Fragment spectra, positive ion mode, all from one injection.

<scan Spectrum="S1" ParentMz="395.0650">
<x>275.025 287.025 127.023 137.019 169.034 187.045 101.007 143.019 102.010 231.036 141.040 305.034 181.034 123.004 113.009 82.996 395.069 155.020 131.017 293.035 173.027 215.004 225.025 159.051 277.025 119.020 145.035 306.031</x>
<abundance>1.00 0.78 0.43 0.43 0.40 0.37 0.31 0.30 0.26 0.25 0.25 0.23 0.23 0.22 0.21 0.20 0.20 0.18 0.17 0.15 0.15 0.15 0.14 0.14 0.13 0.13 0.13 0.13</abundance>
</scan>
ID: Mass differences fit C6H12O6 to 215.004. Candidate ion formulas, none certain: C18H14F3N2O3S+ (95% of fragment height). RT = 1.4 min

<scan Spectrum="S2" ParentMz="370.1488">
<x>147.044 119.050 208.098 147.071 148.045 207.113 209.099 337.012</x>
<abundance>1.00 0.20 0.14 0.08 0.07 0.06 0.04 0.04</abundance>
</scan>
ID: Mass differences fit C6H10O5 to 208.098. Ion formula probably C17H24NO8+. This scan alone may not settle the call. Estimated probability 0.77. RT = 3.5 min

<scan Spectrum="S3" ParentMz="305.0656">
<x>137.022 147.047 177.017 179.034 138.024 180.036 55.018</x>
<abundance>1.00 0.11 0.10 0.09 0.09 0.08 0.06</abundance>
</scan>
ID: Likely formula C15H12O7 ([M+H]+, ion C15H13O7+). This scan alone may not settle the call. Estimated probability 0.72. RT = 5.1 min

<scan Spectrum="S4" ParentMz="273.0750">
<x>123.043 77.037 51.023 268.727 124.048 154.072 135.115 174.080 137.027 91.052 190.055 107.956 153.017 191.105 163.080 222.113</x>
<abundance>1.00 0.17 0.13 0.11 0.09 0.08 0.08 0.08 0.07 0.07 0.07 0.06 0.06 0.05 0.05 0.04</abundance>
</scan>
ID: Composition C15H13O5+; not identified further. This scan alone may not settle the call. Estimated probability 0.92. RT = 7.9 min

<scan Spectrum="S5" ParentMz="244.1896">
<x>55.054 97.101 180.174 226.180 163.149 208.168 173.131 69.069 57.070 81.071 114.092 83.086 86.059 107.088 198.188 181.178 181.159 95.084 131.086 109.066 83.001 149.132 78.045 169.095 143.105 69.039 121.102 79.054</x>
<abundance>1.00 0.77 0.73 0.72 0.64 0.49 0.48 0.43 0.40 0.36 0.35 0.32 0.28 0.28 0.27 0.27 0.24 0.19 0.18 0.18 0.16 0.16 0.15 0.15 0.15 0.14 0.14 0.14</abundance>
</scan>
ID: Mass differences fit H2O to 226.180, CH2O2 + H2O to 180.174. Likely formula C13H25NO3 ([M+H]+, ion C13H26NO3+). Estimated probability 0.77. RT = 11.7 min.
Candidates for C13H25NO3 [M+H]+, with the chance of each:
  0.11 13-amino-13-oxotridecanoic acid, NC(=O)CCCCCCCCCCCC(=O)O (in silico)
  0.89 not listed

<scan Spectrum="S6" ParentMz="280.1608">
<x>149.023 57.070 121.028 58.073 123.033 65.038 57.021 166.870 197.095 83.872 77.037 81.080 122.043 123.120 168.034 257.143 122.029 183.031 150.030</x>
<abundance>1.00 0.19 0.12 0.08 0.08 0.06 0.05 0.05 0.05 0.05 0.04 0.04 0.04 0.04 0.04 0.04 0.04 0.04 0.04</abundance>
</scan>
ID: Likely formula C16H22O4 ([M+H]+, ion C16H23O4+). What was isolated is the M+1 isotope of that ion. Estimated probability 0.91. RT = 20.5 min

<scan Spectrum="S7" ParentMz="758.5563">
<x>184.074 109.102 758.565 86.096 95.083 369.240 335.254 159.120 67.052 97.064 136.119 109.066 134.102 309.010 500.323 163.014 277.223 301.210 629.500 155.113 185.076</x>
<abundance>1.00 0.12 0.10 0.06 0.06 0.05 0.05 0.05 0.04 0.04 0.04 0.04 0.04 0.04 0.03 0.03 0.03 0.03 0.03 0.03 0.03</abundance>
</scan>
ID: Fragments with one fitting formula: 109.102 C8H13+, 86.096 C5H12N+. RT = 23.5 min

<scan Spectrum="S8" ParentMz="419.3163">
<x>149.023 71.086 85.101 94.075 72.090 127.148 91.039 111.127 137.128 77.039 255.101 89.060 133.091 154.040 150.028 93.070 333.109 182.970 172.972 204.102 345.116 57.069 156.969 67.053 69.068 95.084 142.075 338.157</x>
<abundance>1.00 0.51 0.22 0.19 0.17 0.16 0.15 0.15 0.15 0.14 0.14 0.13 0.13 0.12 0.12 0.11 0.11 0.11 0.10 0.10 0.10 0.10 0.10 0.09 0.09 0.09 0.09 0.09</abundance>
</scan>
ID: Fragments with one fitting formula: 127.148 C9H19+, 91.039 C3H7O3+, 85.101 C6H13+. RT = 24.2 min

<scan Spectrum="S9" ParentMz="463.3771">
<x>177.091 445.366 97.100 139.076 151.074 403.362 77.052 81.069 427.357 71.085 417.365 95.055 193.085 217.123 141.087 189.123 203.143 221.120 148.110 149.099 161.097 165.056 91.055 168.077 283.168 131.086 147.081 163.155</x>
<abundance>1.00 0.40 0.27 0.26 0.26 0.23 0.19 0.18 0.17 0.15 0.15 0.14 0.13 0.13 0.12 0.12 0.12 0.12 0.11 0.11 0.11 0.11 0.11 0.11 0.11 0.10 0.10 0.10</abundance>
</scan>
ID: Mass differences fit 2 H2O to 427.357. Ion formula probably C29H51O4+. Estimated probability 0.66. RT = 26.4 min.
Candidates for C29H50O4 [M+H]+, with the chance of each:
  0.14 Alpha-Tocospiro A, CC(=O)C1(O)C(C)=C(C)C(=O)C12CCC(C)(CCCC(C)CCCC(C)CCCC(C)C)O2
  0.07 CC(=O)C12OC(C)(CCCC(C)CCCC(C)CCCC(C)C)CCC1(O)C(=O)C(C)=C2C
  0.04 CC1=C(C)C(=O)C2(CCC(C)(CCCC(C)CCCC(C)CCCC(C)C)O2)C(C)(O)C1=O
  0.75 not listed

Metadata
Organism or sample type: Nepenthes x ventrata
MS platform: Bruker Daltonics maXis series
Time: 72 h
Treatment: fed Drosophila melanogaster
Extract: polar (methanol buffer)
Method: concentrated injection, positive mode
Material: pitcher tissue
Title: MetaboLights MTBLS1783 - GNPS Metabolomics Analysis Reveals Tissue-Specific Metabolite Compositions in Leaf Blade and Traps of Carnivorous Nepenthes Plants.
